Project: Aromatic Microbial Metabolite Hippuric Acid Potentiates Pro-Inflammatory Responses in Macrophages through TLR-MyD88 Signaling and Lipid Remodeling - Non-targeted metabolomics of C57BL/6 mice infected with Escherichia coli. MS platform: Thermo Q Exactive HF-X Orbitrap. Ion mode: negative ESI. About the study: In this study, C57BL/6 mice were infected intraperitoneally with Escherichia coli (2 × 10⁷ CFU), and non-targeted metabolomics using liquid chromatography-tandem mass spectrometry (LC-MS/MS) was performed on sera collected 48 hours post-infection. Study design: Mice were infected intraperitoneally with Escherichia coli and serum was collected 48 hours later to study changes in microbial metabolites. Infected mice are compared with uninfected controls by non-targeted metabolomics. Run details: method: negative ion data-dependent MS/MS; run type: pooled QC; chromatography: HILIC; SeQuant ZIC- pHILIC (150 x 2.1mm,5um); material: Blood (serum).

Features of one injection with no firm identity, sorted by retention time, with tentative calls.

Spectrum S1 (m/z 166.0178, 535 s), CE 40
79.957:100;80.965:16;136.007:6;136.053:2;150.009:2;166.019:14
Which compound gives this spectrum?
Tentatively 2-(2-oxoethylamino)ethanesulfonic acid, O=CCNCCS(=O)(=O)O (C4H9NO4S, [M-H]-). Class: Organic sulfonic acids and derivatives. The spectrum may be mixed.
Annotated peaks: 80.965: HO3S- (C4H7NO lost) | 136.007: C3H6NO3S- (CH2O lost) | 166.019: precursor
Candidates for C4H9NO4S [M-H]-, with the chance of each: 2-(2-oxoethylamino)ethanesulfonic acid, O=CCNCCS(=O)(=O)O 0.59 | 3-amino-4-oxobutane-1-sulfonic acid, NC(C=O)CCS(=O)(=O)O 0.12 | none of these 0.29

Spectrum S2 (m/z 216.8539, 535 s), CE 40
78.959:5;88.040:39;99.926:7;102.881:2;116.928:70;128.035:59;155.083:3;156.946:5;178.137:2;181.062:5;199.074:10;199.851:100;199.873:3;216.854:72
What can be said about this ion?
Likely inorganic or metal-containing ion. The spectrum may be mixed.

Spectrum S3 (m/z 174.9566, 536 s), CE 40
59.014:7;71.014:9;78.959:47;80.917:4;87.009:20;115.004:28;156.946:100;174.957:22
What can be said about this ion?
[M-H]- of CH6O6P2, probably Medronic acid, O=P(O)(O)CP(=O)(O)O.
Annotated peaks: 78.959: O3P- metaphosphate | 156.946: CH3O5P2- (H2O lost) | 174.957: precursor
Candidates for CH6O6P2 [M-H]-, with the chance of each: Medronic acid, O=P(O)(O)CP(=O)(O)O 0.76 | [hydroxy(hydroxymethyl)phosphoryl]phosphonic acid, O=P(O)(O)P(=O)(O)CO 0.05 | none of these 0.19

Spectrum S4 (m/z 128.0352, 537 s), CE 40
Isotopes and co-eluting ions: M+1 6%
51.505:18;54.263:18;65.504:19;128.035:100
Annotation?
Ion formula C5H6NO3-; adduct and structure open. A better scan would help confirm this.

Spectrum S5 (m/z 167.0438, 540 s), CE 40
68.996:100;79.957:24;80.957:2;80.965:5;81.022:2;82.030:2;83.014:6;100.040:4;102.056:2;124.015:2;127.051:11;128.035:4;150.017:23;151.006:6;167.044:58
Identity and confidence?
Ion formula probably C5H8N2NaO3-. This ion alone may not settle the call. The spectrum may be mixed.
Annotated peaks: 68.996: CH2NaO2- (C4H6N2O lost) | 83.014: C4H3O2- (CH5N2NaO lost) | 127.051: C5H7N2O2- (HNaO lost) | 128.035: C5H6NO3- (H2NNa lost) | 150.017: C5H5NNaO3- (NH3 lost) | 167.044: precursor

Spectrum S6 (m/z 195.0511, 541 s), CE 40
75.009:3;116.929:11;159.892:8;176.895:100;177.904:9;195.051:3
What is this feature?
Ion formula probably C6H11O7-. Some main peaks are unassigned, so the spectrum may be mixed. The spectrum may be mixed.

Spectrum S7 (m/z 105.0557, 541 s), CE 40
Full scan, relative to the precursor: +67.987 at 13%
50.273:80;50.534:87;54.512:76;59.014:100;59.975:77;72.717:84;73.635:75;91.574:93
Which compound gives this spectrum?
Ion formula probably C4H9O3-. This ion alone may not settle the call. Some main peaks are unassigned, so the spectrum may be mixed.

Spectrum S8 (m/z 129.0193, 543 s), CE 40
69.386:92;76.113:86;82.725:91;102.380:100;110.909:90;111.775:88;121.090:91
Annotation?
Ion formula C5H5O4-; adduct and structure open. A better scan would help confirm this. Some main peaks are unassigned, so the spectrum may be mixed. The spectrum may be mixed.

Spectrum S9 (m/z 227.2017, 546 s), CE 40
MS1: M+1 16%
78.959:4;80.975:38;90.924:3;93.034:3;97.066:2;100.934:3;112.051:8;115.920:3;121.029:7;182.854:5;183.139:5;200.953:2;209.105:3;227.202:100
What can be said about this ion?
Likely formula C14H28O2 ([M-H]-, ion C14H27O2-).

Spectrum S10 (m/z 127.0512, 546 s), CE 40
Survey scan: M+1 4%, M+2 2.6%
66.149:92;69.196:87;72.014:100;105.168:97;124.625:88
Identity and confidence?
Ion formula C5H7N2O2-; adduct and structure open. This ion alone may not settle the call. Some main peaks are unassigned, so the spectrum may be mixed.

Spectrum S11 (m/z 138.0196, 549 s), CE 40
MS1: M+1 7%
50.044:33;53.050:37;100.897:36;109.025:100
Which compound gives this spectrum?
Likely formula C6H5NO3 ([M-H]-, ion C6H4NO3-). Some main peaks are unassigned, so the spectrum may be mixed.

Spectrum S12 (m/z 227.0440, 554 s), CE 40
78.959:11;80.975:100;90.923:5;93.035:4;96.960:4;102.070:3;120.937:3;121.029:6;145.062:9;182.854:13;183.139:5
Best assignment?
Likely inorganic or metal-containing ion. The spectrum may be mixed.

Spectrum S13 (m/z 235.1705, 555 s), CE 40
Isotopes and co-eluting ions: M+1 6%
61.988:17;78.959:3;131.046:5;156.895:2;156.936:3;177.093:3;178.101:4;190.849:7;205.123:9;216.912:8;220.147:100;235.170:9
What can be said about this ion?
Ranked ion formulas (unconfirmed): C15H23O2-, score 0.49.

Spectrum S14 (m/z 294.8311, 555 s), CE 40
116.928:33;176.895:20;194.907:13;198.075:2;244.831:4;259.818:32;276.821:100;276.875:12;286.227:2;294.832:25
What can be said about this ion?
Likely inorganic or metal-containing ion.

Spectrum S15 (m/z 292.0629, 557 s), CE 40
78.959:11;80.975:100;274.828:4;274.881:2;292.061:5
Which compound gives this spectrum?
Ranked ion formulas (unconfirmed): C11H16Cl2N3O2-, score 0.13.
